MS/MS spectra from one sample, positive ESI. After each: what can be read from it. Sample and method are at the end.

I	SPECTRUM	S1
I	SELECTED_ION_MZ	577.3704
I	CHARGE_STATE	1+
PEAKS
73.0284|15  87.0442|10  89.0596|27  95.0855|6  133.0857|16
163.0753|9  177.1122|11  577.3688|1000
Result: Ion formula probably C28H58KO9+. Another ion of the same compound would help confirm this. (p = 0.70). Eluted at 7.3 min.
Peaks: 73.0284 C3H5O2+; 87.0442 C4H7O2+; 89.0596 C4H9O2+; 95.0855 C7H11+; 163.0753 C10H11O2+; 577.3688 precursor

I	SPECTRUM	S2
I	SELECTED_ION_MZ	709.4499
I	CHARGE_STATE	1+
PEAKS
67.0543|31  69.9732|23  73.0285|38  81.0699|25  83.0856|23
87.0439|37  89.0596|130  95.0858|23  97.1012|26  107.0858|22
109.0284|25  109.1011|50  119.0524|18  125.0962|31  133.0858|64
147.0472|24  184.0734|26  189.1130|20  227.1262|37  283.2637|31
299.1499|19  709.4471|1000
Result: Ion formula probably C34H70KO12+. Another ion of the same compound would help confirm this. (p = 0.51). Eluted at 7.2 min.
Peaks: 67.0543 C5H7+; 73.0285 C3H5O2+; 81.0699 C6H9+; 83.0856 C6H11+; 87.0439 C4H7O2+; 89.0596 C4H9O2+; 95.0858 C7H11+; 97.1012 C7H13+; 107.0858 C8H11+; 109.0284 C6H5O2+; 109.1011 C8H13+; 125.0962 C8H13O+; 184.0734 C9H12O4+•; 283.2637 C18H35O2+; 709.4471 precursor

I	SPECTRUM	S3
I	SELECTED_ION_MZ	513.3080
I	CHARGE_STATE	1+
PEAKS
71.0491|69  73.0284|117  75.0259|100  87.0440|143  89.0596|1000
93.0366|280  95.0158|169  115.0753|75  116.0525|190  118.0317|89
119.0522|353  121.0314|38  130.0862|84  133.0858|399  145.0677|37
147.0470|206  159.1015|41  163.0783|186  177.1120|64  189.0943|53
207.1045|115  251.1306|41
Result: Small ions: 130.0862 C6H12NO2+, 115.0753 C6H11O2+, 89.0596 C4H9O2+, 87.0440 C4H7O2+, 73.0284 C3H5O2+, 71.0491 C4H7O+. Often a marker: 89.0596 (polyethylene glycol unit); isomers are possible. Formula candidates: C24H49O9S+ (score 0.17, explains 87%). Eluted at 7.6 min.

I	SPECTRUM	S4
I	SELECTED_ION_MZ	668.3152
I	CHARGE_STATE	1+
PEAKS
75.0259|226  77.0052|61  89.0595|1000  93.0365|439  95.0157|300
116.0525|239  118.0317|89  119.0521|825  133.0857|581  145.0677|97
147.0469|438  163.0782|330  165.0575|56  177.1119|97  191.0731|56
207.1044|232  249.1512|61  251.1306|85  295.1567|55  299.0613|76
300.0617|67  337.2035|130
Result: Small ions: 89.0595 C4H9O2+. Often a marker: 89.0595 (polyethylene glycol unit); isomers are possible. Eluted at 7.5 min.

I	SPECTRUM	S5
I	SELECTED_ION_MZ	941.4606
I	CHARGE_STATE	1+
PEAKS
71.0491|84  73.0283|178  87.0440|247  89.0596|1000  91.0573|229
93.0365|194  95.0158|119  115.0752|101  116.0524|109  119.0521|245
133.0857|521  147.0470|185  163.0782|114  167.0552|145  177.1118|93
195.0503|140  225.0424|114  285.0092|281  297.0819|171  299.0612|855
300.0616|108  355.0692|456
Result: Small ions: 115.0752 C6H11O2+, 89.0596 C4H9O2+, 87.0440 C4H7O2+, 73.0283 C3H5O2+, 71.0491 C4H7O+. Often a marker: 89.0596 (polyethylene glycol unit); isomers are possible. Eluted at 7.4 min.

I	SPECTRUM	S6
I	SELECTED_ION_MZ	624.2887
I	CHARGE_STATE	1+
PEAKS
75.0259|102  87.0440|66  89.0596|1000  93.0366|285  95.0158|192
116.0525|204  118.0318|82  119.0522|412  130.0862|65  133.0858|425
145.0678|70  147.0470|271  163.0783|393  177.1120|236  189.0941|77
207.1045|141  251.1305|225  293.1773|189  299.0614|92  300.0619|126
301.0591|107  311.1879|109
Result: Small ions: 130.0862 C6H12NO2+, 89.0596 C4H9O2+, 87.0440 C4H7O2+. Often a marker: 89.0596 (polyethylene glycol unit); isomers are possible. Eluted at 7.5 min.

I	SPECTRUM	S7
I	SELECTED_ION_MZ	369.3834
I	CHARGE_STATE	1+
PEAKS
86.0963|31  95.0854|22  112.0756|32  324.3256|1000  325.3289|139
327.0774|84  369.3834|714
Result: [M+H]+ of C23H48N2O; probably Stearamidopropyl dimethylamine, CCCCCCCCCCCCCCCCCC(=O)NCCCN(C)C or a near isomer. Class: Fatty Acyls. This scan alone may not settle the call. (p = 0.73). Eluted at 7.2 min.
Possible structures for C23H48N2O [M+H]+ (probability): Stearamidopropyl dimethylamine, CCCCCCCCCCCCCCCCCC(=O)NCCCN(C)C (0.73); N-[3-(dimethylamino)propyl]-16-methylheptadecanamide, CC(C)CCCCCCCCCCCCCCC(=O)NCCCN(C)C (0.03); not listed (0.24)
Peaks: 324.3256 C21H42NO+; 369.3834 precursor

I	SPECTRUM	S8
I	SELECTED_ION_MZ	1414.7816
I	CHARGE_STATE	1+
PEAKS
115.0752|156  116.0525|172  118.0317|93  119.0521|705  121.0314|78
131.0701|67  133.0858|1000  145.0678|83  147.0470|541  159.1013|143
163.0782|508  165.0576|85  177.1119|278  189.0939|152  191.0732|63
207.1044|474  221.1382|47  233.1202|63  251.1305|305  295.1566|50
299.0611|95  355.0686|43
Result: Small ions: 159.1013 C8H15O3+, 131.0701 C6H11O3+, 115.0752 C6H11O2+. Eluted at 7.7 min.

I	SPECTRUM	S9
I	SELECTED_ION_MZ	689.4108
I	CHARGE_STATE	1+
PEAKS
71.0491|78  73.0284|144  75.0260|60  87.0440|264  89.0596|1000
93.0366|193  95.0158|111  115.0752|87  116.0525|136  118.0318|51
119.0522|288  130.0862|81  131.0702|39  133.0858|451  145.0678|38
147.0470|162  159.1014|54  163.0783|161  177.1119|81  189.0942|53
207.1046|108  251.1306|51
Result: Small ions: 159.1014 C8H15O3+, 130.0862 C6H12NO2+, 115.0752 C6H11O2+, 89.0596 C4H9O2+, 87.0440 C4H7O2+, 73.0284 C3H5O2+, 71.0491 C4H7O+. Often a marker: 89.0596 (polyethylene glycol unit); isomers are possible. Eluted at 7.7 min.

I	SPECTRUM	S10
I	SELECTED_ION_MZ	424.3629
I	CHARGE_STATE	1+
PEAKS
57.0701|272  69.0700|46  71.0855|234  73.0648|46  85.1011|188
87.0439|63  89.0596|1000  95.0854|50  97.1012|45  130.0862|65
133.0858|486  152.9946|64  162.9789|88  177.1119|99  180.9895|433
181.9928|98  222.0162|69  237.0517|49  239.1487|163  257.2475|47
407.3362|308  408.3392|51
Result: Tentatively Laureth-5, CCCCCCCCCCCCOCCOCCOCCOCCOCCO or a related isomer (C22H46O6, [M+NH4]+). Class: Organooxygen compounds. (p = 0.56). Eluted at 7.5 min.
Possible structures for C22H46O6 [M+NH4]+ (probability): Laureth-5, CCCCCCCCCCCCOCCOCCOCCOCCOCCO (0.56); not listed (0.44)
Peaks: 57.0701 C4H9+; 69.0700 C5H9+; 71.0855 C5H11+; 73.0648 C4H9O+; 85.1011 C6H13+; 87.0439 C4H7O2+; 95.0854 C7H11+; 97.1012 C7H13+; 239.1487 C10H23O6+; 407.3362 C22H47O6+

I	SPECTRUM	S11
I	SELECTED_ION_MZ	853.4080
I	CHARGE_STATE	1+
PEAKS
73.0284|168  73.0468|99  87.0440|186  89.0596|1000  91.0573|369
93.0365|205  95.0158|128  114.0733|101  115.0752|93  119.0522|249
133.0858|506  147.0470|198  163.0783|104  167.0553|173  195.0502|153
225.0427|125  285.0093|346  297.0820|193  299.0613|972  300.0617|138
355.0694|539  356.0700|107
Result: Small ions: 115.0752 C6H11O2+, 89.0596 C4H9O2+, 87.0440 C4H7O2+, 73.0284 C3H5O2+. Often a marker: 89.0596 (polyethylene glycol unit); isomers are possible. Eluted at 7.4 min.

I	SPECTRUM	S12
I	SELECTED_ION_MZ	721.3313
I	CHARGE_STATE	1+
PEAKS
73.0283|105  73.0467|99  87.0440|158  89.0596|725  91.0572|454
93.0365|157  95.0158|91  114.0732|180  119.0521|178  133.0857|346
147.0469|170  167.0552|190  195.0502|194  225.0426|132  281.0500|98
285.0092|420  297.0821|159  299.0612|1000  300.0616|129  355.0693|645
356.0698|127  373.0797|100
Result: Small ions: 89.0596 C4H9O2+, 87.0440 C4H7O2+, 73.0283 C3H5O2+. Often a marker: 89.0596 (polyethylene glycol unit); isomers are possible. Eluted at 7.5 min.

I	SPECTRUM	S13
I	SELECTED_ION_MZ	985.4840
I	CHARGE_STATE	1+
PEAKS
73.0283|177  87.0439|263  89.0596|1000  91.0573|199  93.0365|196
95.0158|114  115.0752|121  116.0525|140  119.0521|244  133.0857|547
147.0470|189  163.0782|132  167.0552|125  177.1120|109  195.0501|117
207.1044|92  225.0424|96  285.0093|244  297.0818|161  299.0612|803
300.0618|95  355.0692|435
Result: Small ions: 115.0752 C6H11O2+, 89.0596 C4H9O2+, 87.0439 C4H7O2+, 73.0283 C3H5O2+. Often a marker: 89.0596 (polyethylene glycol unit); isomers are possible. Eluted at 7.3 min.

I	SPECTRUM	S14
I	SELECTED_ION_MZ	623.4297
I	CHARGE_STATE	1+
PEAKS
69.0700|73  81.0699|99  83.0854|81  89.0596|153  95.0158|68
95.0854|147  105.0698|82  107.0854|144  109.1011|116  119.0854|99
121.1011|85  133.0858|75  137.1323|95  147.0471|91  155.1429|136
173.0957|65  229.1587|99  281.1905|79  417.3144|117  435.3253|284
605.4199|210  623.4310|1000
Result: Ion formula probably C39H59O6+. (p = 0.59). Eluted at 7.4 min.
Peaks: 69.0700 C5H9+; 81.0699 C6H9+; 83.0854 C6H11+; 95.0854 C7H11+; 105.0698 C8H9+; 107.0854 C8H11+; 109.1011 C8H13+; 119.0854 C9H11+; 121.1011 C9H13+; 137.1323 C10H17+; 155.1429 C10H19O+; 173.0957 C12H13O+; 229.1587 C16H21O+; 281.1905 C20H25O+; 417.3144 C30H41O+; 435.3253 C30H43O2+; 605.4199 C39H57O5+; 623.4310 precursor

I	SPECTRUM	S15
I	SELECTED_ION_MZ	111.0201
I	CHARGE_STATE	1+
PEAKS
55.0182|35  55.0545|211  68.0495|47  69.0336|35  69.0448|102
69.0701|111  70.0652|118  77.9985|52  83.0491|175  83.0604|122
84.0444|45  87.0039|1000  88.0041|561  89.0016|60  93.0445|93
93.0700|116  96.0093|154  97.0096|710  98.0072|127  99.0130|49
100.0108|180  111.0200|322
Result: No confident match or formula. Eluted at 7.7 min.

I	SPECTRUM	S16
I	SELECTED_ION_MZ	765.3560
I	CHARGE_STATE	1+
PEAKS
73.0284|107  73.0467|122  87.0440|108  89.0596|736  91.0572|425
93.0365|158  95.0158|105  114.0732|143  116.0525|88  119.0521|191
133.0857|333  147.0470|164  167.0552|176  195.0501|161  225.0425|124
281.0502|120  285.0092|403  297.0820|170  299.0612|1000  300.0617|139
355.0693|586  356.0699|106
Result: Small ions: 89.0596 C4H9O2+, 87.0440 C4H7O2+, 73.0284 C3H5O2+. Often a marker: 89.0596 (polyethylene glycol unit); isomers are possible. Eluted at 7.4 min.

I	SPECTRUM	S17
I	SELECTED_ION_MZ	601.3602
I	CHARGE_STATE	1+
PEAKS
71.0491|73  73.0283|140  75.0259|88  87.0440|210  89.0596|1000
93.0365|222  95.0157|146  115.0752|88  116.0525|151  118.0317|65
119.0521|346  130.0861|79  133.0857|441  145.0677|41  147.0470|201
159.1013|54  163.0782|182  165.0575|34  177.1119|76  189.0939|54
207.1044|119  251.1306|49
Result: Small ions: 159.1013 C8H15O3+, 130.0861 C6H12NO2+, 115.0752 C6H11O2+, 89.0596 C4H9O2+, 87.0440 C4H7O2+, 73.0283 C3H5O2+, 71.0491 C4H7O+. Often a marker: 89.0596 (polyethylene glycol unit); isomers are possible. Eluted at 7.7 min.

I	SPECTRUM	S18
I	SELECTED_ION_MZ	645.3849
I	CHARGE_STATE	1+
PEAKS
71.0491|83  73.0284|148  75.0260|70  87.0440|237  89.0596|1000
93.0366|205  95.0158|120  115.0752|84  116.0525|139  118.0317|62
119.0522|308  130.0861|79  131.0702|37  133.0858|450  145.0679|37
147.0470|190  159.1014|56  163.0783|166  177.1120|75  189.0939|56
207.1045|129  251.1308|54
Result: Small ions: 159.1014 C8H15O3+, 130.0861 C6H12NO2+, 115.0752 C6H11O2+, 89.0596 C4H9O2+, 87.0440 C4H7O2+, 73.0284 C3H5O2+, 71.0491 C4H7O+. Often a marker: 89.0596 (polyethylene glycol unit); isomers are possible. Eluted at 7.6 min.

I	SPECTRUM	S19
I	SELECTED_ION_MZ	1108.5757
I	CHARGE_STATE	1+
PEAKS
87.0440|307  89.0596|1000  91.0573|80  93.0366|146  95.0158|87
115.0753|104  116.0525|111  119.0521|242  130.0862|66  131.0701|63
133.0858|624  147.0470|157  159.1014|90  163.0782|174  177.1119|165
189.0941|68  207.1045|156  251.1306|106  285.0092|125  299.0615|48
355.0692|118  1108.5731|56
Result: Small ions: 159.1014 C8H15O3+, 131.0701 C6H11O3+, 130.0862 C6H12NO2+, 115.0753 C6H11O2+, 89.0596 C4H9O2+, 87.0440 C4H7O2+. Often a marker: 89.0596 (polyethylene glycol unit); isomers are possible. Eluted at 7.3 min.

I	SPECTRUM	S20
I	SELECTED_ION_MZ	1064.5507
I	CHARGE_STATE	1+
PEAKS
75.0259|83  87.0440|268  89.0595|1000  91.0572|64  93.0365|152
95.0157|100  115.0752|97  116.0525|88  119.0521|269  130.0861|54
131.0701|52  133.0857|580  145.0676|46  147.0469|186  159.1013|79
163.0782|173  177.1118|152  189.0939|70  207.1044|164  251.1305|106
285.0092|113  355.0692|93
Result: Small ions: 159.1013 C8H15O3+, 131.0701 C6H11O3+, 130.0861 C6H12NO2+, 115.0752 C6H11O2+, 89.0595 C4H9O2+, 87.0440 C4H7O2+. Often a marker: 89.0595 (polyethylene glycol unit); isomers are possible. Eluted at 7.3 min.

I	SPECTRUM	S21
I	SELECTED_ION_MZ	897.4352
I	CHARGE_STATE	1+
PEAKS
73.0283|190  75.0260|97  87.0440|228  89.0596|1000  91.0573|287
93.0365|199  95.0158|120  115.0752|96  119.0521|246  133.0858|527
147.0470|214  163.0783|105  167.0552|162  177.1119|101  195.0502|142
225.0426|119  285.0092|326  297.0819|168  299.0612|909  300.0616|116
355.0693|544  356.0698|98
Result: Small ions: 115.0752 C6H11O2+, 89.0596 C4H9O2+, 87.0440 C4H7O2+, 73.0283 C3H5O2+. Often a marker: 89.0596 (polyethylene glycol unit); isomers are possible. Eluted at 7.4 min.

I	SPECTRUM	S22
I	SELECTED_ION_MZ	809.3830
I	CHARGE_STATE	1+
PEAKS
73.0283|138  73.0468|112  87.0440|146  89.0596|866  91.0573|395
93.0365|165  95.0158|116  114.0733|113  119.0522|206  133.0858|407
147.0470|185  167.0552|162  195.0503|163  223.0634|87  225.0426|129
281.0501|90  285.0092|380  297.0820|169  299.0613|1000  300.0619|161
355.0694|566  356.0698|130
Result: Small ions: 89.0596 C4H9O2+, 87.0440 C4H7O2+, 73.0283 C3H5O2+. Often a marker: 89.0596 (polyethylene glycol unit); isomers are possible. Eluted at 7.4 min.

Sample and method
Source given for the study: built environment
Mass spectrometer: Q Exactive
Study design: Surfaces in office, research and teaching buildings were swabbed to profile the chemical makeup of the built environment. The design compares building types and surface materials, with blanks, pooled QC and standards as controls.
Extract: 50% ethanol
Surface location: building_door_handle
Setting: research building
Method: C18 positive ESI Q Exactive Plus
Material: metal surface swab
Data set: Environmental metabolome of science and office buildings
